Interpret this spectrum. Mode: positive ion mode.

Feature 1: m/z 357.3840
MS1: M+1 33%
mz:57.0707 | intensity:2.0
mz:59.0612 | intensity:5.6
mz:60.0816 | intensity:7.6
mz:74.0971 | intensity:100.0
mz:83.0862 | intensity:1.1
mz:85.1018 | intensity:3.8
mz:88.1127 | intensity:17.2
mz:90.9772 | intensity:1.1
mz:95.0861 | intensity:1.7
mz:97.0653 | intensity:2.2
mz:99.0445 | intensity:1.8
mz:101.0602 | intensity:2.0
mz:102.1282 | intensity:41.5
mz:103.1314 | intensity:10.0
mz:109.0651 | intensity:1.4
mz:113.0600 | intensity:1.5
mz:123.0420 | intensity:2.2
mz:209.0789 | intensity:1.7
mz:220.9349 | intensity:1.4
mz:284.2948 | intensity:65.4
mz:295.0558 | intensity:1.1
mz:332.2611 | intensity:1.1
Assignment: Candidate ion formulas, none certain: C22H49N2O+ (64% of fragment height). Top candidate: [M+H]+ of C22H48N2O. Under C22H49N2O+: fragment formulas: 284.2948 C18H38NO+, 102.1282 C6H16N+, 88.1127 C5H14N+, 74.0971 C4H12N+, 60.0816 C3H10N+, 59.0612 C2H7N2+. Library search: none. tR 10.3 min. Energy setting: 30.

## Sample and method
Species: Homo sapiens
Instrument: Thermo Q Exactive Orbitrap
Run details: material: pancreatic cancer cells; strain: MiaPaCa-2; extract: methanol/MTBE/water lipid extraction (upper MTBE phase); chromatography: Reversed phase; Cadenza CD-C18 HPLC column (3.0 μm) 2.0 mm i.d. x 150 mm length (Imtakt, CD025)
Project: The effects of cystine limitation stress adaptation (CLSA) to lipidomics changes in pancreatic cancer cells
